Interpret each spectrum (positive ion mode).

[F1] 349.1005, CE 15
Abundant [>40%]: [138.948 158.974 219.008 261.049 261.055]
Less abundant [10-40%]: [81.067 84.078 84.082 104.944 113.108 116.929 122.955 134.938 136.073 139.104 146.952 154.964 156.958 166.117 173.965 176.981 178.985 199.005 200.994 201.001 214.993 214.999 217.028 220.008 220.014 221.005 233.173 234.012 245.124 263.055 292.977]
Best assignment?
Not annotated. It comes off at 786 s.

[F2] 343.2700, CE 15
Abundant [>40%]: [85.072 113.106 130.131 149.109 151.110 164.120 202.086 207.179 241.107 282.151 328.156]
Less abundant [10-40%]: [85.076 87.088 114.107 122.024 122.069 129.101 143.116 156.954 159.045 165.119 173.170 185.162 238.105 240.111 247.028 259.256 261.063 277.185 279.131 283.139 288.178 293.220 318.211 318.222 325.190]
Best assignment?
Unassigned. The spectrum may be mixed. It comes off at 788 s.

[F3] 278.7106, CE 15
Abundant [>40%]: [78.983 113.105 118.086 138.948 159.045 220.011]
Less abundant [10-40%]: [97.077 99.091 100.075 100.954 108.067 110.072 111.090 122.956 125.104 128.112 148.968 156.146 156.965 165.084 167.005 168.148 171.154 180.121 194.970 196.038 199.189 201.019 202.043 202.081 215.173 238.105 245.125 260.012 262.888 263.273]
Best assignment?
Unassigned. It comes off at 789 s.

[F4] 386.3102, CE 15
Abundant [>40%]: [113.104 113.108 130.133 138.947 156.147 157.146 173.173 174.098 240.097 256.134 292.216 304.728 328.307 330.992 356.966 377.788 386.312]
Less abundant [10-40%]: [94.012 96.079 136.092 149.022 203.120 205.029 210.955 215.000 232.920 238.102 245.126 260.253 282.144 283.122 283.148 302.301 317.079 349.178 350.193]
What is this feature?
Unassigned. The spectrum may be mixed. It comes off at 789 s.

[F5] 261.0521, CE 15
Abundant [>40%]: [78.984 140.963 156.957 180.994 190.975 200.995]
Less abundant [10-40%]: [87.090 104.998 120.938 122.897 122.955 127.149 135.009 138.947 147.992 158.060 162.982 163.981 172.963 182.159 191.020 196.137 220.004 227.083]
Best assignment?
Unknown. It comes off at 789 s.

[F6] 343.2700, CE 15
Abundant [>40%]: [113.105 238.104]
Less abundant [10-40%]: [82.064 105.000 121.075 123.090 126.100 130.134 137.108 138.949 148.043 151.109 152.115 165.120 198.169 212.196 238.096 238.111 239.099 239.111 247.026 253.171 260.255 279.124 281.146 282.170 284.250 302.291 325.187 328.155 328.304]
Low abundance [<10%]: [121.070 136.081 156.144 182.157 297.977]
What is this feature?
No confident match or formula. The spectrum may be mixed. It comes off at 789 s.

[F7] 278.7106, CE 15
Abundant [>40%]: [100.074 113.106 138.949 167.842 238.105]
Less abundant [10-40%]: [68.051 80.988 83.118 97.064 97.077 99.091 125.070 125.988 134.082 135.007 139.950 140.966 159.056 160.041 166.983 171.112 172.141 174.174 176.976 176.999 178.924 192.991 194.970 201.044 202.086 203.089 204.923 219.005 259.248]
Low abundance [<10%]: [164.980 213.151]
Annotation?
Unassigned. It comes off at 789 s.

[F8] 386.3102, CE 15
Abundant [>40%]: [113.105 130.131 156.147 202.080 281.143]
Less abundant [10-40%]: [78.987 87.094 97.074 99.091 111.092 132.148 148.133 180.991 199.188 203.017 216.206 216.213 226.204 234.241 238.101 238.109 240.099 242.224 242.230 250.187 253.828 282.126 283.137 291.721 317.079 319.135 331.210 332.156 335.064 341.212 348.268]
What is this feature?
No confident match or formula. The spectrum may be mixed. It comes off at 790 s.

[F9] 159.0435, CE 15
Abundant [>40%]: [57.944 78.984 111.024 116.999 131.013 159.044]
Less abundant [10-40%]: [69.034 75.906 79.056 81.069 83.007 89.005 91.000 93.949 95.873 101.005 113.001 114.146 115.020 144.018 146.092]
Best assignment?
Losses from the precursor: C2H4 to 131.013, C2H6O to 113.001. It comes off at 790 s.

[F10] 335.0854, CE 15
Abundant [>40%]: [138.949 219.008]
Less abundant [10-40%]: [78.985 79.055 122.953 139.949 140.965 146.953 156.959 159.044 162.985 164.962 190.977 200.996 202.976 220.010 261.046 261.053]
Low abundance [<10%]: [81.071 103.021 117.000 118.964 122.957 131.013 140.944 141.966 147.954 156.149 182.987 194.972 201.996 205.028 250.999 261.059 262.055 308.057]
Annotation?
No annotation. It comes off at 791 s.

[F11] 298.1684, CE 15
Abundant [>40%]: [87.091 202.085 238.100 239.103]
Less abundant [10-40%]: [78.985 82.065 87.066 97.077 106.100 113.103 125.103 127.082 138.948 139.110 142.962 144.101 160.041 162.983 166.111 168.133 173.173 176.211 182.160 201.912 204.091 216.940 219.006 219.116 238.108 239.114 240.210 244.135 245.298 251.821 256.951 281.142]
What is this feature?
Losses from the precursor: NH3 to 281.142, 3 H2O to 244.135. It comes off at 791 s.

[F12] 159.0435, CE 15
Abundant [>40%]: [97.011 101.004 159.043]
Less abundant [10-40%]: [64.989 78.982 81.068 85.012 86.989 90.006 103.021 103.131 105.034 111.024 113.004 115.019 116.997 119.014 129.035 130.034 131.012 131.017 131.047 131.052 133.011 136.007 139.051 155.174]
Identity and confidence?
Losses from the precursor: CO to 131.047, C2H4 to 131.012, C3H6 to 116.997. It comes off at 791 s.

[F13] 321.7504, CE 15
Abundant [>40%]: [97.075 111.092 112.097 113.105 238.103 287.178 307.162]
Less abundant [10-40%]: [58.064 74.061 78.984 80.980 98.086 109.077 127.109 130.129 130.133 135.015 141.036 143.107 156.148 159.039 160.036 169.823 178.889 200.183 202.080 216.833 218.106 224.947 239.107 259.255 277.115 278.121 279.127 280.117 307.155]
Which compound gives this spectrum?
Unknown. The spectrum may be mixed. It comes off at 792 s.

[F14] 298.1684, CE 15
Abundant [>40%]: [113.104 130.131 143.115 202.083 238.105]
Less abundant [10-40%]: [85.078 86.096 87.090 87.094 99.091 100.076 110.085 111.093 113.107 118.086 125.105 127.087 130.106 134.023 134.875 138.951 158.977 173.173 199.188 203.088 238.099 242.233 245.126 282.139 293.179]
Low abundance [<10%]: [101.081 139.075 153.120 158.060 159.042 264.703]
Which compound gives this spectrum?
Unknown. It comes off at 792 s.

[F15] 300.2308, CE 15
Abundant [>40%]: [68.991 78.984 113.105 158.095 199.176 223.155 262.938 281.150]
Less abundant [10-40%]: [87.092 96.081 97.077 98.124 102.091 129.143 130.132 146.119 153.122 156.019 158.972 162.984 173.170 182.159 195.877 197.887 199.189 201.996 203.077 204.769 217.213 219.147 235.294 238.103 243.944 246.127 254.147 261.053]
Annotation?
No confident match or formula. The spectrum may be mixed. It comes off at 792 s.

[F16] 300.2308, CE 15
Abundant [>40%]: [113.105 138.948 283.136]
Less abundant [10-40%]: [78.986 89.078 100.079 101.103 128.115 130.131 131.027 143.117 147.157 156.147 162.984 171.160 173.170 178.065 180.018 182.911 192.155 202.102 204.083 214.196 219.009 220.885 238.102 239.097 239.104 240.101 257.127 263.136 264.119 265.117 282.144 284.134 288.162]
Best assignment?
Unassigned. The spectrum may be mixed. It comes off at 793 s.

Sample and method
Acquired on: Waters SYNAPT G2-S
